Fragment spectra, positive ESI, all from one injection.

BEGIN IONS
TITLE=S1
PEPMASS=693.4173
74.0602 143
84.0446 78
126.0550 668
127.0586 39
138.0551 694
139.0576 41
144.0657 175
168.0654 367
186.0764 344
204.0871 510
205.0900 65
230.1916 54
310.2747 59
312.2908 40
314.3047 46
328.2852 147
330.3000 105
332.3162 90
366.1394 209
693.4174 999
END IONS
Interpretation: Ion formula probably C33H61N2O13+. Another ion of the same compound would help confirm this. Confidence 0.77. Elutes at 483 s.
Peak formulas, by exact mass: 74.0602 C3H8NO+; 84.0446 C4H6NO+; 126.0550 C6H8NO2+; 138.0551 C7H8NO2+; 168.0654 C8H10NO3+; 186.0764 C8H12NO4+; 204.0871 C8H14NO5+; 310.2747 C19H36NO2+; 312.2908 C19H38NO2+; 314.3047 C19H40NO2+; 328.2852 C19H38NO3+; 330.3000 C19H40NO3+; 332.3162 C19H42NO3+; 366.1394 C14H24NO10+; 693.4174 C33H61N2O13+ (precursor)

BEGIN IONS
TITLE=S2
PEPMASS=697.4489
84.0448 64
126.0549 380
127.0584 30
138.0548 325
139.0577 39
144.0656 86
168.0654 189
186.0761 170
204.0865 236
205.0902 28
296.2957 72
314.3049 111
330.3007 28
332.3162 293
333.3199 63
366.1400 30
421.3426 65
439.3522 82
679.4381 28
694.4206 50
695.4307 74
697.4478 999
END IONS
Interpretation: Ion formula probably C33H65N2O13+. Another ion of the same compound would help confirm this. Confidence 0.90. Elutes at 486 s.
Peak formulas, by exact mass: 84.0448 C4H6NO+; 126.0549 C6H8NO2+; 138.0548 C7H8NO2+; 168.0654 C8H10NO3+; 186.0761 C8H12NO4+; 204.0865 C8H14NO5+; 296.2957 C19H38NO+; 314.3049 C19H40NO2+; 330.3007 C19H40NO3+; 332.3162 C19H42NO3+; 366.1400 C14H24NO10+; 439.3522 C25H47N2O4+; 679.4381 C33H63N2O12+ (loss of H2O); 697.4478 C33H65N2O13+ (precursor)

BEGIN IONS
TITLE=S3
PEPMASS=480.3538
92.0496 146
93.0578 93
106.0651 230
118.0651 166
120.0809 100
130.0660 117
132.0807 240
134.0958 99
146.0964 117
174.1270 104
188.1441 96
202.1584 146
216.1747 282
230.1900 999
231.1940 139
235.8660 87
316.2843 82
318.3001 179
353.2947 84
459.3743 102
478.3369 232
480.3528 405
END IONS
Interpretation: Candidate ion formulas, none certain: C24H50NO8+ (92% of fragment height). Precursor loses C6H10O5 to 318.3001. By mass alone: 118.0651 C8H8N+, 106.0651 C7H8N+, 92.0496 C6H6N+. Elutes at 487 s.

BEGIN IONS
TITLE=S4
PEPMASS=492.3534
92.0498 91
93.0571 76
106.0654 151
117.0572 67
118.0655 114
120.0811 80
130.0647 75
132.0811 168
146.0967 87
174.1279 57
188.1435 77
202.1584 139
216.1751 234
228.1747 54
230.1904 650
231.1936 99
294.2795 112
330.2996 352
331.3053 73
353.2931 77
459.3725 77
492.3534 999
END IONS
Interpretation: Likely the lipid HexCer 19:0;O2 (C25H49NO8, [M+H]+). Confidence 0.76. Elutes at 488 s.
Peak formulas, by exact mass: 92.0498 C6H6N+; 106.0654 C7H8N+; 118.0655 C8H8N+; 228.1747 C16H22N+; 294.2795 C19H36NO+; 330.2996 C19H40NO3+; 492.3534 C25H50NO8+ (precursor)

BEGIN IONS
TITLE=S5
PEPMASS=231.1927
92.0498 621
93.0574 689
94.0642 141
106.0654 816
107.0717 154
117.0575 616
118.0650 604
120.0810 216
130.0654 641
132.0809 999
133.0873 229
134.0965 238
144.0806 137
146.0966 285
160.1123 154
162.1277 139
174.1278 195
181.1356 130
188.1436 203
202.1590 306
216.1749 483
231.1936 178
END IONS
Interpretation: Ion formula probably C16H24N+. The selected precursor is its M+1 isotope peak. Confidence 0.80. Elutes at 490 s.

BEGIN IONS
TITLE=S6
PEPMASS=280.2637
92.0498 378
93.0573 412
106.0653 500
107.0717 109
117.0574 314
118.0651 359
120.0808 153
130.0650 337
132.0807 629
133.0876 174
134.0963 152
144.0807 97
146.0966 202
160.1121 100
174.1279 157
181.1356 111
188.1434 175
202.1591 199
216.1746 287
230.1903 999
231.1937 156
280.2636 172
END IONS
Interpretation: Not annotated. Elutes at 496 s.

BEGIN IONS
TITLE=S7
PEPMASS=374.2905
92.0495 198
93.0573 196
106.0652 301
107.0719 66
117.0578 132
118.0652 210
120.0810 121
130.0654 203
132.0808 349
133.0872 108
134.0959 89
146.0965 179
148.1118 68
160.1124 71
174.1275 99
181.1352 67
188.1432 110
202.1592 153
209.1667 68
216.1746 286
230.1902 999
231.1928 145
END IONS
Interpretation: Candidate ion formulas, none certain: C20H40NO5+ (74% of fragment height). By mass alone: 118.0652 C8H8N+, 106.0652 C7H8N+, 92.0495 C6H6N+. Elutes at 502 s.

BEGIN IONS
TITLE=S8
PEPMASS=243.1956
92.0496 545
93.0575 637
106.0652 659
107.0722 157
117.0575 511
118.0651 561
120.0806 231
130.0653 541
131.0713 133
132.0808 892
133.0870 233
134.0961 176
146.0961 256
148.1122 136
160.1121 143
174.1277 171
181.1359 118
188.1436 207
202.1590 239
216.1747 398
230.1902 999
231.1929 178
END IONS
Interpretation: Not annotated. Elutes at 504 s.

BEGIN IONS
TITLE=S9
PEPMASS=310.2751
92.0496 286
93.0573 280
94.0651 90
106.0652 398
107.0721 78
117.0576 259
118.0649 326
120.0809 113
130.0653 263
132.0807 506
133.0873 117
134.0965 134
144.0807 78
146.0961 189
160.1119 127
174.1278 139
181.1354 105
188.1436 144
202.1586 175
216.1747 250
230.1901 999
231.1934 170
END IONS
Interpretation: Candidate ion formulas, none certain: C19H36NO2+ (75% of fragment height). By mass alone: 106.0652 C7H8N+, 94.0651 C6H8N+, 92.0496 C6H6N+. Elutes at 506 s.

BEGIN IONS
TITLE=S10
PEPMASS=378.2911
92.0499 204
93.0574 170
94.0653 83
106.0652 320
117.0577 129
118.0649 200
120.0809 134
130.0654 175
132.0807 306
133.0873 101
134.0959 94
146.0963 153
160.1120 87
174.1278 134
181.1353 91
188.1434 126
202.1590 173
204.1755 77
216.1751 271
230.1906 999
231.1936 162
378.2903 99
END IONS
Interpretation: Candidate ion formulas, none certain: C25H36N3+ (92% of fragment height); C22H40N3S+ (92% of fragment height). The first would be C25H35N3 as [M+H]+. Under C25H36N3+: assigned ions: 118.0649 C8H8N+, 106.0652 C7H8N+, 94.0653 C6H8N+, 92.0499 C6H6N+. Elutes at 512 s.

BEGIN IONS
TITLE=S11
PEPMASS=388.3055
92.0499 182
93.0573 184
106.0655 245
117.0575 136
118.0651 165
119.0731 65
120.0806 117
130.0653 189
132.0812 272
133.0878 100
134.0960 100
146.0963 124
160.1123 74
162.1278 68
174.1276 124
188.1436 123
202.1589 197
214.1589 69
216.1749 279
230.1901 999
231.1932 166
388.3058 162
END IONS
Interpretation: By mass alone: 118.0651 C8H8N+, 106.0655 C7H8N+, 92.0499 C6H6N+. Elutes at 517 s.

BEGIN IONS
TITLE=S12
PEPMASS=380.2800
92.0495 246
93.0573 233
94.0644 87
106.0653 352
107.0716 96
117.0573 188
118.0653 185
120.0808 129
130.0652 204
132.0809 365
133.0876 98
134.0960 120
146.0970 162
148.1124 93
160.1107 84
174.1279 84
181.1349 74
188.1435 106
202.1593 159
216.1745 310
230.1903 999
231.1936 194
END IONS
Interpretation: Ion formula probably C22H38NO4+. Confidence 0.59. Elutes at 526 s.
Peak formulas, by exact mass: 92.0495 C6H6N+; 94.0644 C6H8N+; 106.0653 C7H8N+; 118.0653 C8H8N+

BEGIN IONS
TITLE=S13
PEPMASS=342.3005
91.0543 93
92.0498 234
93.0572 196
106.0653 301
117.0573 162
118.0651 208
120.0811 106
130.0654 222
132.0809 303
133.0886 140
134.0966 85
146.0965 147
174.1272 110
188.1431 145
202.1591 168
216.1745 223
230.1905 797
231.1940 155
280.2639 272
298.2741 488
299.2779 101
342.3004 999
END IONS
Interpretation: Candidate ion formulas, none certain: C20H40NO3+ (77% of fragment height). By mass alone: 118.0651 C8H8N+, 106.0653 C7H8N+, 92.0498 C6H6N+, 91.0543 C7H7+. Elutes at 529 s.

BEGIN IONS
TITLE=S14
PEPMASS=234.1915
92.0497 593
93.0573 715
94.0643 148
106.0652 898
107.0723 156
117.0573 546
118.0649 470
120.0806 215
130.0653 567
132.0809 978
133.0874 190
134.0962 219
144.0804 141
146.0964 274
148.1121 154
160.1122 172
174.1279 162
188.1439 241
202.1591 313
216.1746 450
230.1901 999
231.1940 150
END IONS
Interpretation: No confident match or formula. Elutes at 532 s.

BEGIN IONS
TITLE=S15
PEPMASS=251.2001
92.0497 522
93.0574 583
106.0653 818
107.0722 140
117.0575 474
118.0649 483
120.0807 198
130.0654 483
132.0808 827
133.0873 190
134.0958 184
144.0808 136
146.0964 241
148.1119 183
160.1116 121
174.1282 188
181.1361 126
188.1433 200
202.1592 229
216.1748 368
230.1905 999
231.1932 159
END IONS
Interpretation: Unknown. Elutes at 534 s.

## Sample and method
Organism: Xestospongia (sponge)
Study design: Marine sponges of many genera from several tropical locations were profiled by LC-MS/MS to study bromotyrosine alkaloids and their link to the microbiome. The design is observational, comparing sponge genera, with technical replicate injections per specimen.
Material: frozen sponge tissue
Setting: Solomon Islands
Method: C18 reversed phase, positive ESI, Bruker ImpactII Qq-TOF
Extract: dichloromethane-methanol (1:1)
Project: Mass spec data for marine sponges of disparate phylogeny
Keywords: Marine sponge, Natural products
